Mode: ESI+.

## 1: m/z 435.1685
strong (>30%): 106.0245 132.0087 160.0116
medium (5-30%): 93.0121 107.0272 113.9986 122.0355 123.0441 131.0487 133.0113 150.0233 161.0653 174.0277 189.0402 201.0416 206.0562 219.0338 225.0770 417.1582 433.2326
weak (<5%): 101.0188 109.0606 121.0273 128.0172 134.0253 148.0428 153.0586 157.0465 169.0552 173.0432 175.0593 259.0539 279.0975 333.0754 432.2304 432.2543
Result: Fragments with one fitting formula: 131.0487 C9H7O+, 123.0441 C7H7O2+. No formula scored well. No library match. It comes off at 2.6 min.

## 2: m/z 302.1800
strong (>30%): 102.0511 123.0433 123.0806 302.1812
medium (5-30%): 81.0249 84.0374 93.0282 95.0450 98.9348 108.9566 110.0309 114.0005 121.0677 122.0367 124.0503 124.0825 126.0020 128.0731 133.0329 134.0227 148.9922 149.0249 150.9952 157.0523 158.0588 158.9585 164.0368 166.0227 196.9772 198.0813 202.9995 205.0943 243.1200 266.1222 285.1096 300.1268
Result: Fragments with one fitting formula: 123.0806 C8H11O+. No formula scored well. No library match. It comes off at 0.9 min.

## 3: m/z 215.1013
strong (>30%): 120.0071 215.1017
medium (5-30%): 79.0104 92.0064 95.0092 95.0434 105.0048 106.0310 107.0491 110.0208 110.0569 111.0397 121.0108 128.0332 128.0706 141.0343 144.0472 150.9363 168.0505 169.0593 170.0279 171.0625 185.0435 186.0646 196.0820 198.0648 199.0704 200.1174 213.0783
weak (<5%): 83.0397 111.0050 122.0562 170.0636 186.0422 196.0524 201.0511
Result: Neutral losses: C2H6O to 169.0593. Fragments with one fitting formula: 128.0706 C6H10NO2+, 107.0491 C7H7O+. No formula scored well. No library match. It comes off at 2.3 min.

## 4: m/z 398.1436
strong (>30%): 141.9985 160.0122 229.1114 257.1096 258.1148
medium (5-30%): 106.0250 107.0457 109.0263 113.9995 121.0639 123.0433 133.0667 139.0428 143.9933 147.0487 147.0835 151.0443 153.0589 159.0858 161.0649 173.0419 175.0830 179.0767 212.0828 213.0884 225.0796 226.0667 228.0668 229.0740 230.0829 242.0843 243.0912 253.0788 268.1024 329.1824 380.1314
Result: Ranked ion formulas (unconfirmed): C18H23F2N3O3P+ (score 0.61, explains 76%). The first would be C18H22F2N3O3P as [M+H]+. If C18H23F2N3O3P+: fragments: 243.0912 C17H11N2+, 229.0740 C9H14N2O3P+. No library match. It comes off at 2.8 min.

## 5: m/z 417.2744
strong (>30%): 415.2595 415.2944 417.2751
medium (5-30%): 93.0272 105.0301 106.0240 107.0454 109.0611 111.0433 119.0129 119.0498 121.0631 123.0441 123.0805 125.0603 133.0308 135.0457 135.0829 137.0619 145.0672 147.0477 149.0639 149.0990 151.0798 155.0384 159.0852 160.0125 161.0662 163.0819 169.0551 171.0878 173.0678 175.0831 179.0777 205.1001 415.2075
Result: Fragments with one fitting formula: 171.0878 C6H11N4O2+, 123.0805 C8H11O+, 123.0441 C7H7O2+. No formula scored well. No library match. It comes off at 3.1 min.

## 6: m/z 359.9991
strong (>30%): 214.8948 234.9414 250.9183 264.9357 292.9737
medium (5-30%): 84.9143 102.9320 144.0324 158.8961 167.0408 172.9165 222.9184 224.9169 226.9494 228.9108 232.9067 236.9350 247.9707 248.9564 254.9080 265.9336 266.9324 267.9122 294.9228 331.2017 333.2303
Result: Reads as inorganic or metal-containing ion. Estimated probability 0.65. It comes off at 0.2 min.

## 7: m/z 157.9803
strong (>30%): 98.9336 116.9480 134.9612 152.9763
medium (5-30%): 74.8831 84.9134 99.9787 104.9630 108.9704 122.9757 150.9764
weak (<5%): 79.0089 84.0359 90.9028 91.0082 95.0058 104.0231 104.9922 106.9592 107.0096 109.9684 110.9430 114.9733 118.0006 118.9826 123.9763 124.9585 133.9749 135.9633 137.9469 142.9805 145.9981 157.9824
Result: Reads as inorganic or metal-containing ion. Estimated probability 0.80. It comes off at 0.2 min.

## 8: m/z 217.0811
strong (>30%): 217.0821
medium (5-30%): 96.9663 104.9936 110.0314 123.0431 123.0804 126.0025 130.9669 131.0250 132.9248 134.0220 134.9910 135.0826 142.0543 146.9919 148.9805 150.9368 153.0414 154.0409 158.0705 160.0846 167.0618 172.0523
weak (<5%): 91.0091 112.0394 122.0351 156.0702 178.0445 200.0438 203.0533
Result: Fragments with one fitting formula: 122.0351 C5H4N3O+, 112.0394 C5H6NO2+. No formula scored well. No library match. It comes off at 0.8 min.

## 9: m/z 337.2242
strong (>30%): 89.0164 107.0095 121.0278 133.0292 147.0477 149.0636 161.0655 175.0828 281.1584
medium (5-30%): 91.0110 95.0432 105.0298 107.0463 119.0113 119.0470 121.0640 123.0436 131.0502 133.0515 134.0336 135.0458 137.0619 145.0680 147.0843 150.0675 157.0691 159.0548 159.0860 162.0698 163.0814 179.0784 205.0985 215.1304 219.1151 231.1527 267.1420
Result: Fragments with one fitting formula: 159.0548 C9H7N2O+, 123.0436 C7H7O2+. No formula scored well. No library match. It comes off at 3.1 min.

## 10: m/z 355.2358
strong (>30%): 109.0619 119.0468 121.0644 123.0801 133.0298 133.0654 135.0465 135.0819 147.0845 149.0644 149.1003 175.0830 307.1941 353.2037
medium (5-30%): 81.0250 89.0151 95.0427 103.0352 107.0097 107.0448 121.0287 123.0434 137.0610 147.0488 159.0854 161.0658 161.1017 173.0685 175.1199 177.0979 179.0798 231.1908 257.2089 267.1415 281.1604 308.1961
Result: Fragments with one fitting formula: 123.0801 C8H11O+, 121.0644 C8H9O+. No formula scored well. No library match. It comes off at 3.1 min.

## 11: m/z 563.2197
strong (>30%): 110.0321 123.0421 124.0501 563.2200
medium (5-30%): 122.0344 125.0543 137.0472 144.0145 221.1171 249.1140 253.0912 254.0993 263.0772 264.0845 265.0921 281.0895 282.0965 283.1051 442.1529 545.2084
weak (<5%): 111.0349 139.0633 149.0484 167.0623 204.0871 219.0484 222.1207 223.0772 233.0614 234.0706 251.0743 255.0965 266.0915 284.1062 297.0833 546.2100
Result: Fragments with one fitting formula: 124.0501 C5H6N3O+, 122.0344 C5H4N3O+. No formula scored well. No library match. It comes off at 0.5 min.

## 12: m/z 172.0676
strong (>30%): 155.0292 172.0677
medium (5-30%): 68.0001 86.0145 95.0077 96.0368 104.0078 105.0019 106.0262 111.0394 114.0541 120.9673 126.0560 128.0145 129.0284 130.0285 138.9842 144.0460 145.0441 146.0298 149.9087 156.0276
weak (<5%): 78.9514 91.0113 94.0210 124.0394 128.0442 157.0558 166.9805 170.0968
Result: No formula scored well. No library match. It comes off at 1.1 min.

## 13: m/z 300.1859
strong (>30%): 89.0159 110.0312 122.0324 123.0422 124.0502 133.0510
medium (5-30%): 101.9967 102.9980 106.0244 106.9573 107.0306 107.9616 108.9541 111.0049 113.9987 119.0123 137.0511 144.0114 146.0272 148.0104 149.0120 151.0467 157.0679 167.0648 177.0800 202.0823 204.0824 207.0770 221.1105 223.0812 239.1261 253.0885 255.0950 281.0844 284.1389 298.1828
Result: Fragments with one fitting formula: 124.0502 C5H6N3O+. No formula scored well. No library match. It comes off at 2.2 min.

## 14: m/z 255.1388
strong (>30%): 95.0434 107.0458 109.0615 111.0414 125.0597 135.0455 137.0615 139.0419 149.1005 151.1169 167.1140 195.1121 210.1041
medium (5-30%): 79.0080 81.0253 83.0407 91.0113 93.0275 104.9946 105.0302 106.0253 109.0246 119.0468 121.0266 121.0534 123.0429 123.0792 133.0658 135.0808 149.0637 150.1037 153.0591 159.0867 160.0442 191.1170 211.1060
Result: Fragments with one fitting formula: 135.0808 C9H11O+, 125.0597 C7H9O2+. No formula scored well. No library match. It comes off at 3.0 min.

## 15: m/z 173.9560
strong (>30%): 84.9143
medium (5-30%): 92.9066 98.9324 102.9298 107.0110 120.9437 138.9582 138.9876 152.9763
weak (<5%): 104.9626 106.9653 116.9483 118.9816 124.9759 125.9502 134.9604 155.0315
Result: Reads as inorganic or metal-containing ion. Estimated probability 0.65. It comes off at 0.2 min.

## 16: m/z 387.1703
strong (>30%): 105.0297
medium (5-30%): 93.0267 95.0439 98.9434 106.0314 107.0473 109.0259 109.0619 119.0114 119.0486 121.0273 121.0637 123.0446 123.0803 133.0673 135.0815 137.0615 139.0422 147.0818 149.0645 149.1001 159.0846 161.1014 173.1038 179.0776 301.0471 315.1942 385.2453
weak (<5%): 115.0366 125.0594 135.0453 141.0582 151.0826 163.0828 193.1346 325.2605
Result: Fragments with one fitting formula: 123.0803 C8H11O+, 123.0446 C7H7O2+. No formula scored well. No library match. It comes off at 3.1 min.

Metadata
Species: Pseudo-nitzschia multistriata
MS platform: impact HD
Material: culture supernatant (exometabolome)
Extract: methanol; C18 solid phase extraction
Study: Pseudo-nitzschia multistriata
MassIVE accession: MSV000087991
